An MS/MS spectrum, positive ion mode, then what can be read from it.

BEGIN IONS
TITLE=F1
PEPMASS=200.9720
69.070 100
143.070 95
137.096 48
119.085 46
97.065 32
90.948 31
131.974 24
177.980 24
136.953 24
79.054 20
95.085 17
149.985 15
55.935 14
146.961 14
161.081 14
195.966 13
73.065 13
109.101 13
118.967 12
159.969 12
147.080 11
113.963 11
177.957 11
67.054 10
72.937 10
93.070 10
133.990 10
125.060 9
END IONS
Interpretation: Probably not a sample metabolite as such: iron adduct ion, FeC5H7NO4+. This scan alone may not settle the call. Confidence 0.93. Retention 4.2 min.

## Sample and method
Sample origin: Mus musculus
MS platform: Q Exactive
Extract: 70% methanol
Material: blood serum
Study: BAAT knockout mouse metabolome
Tags: Mouse, bile acid, BAAT
Accession: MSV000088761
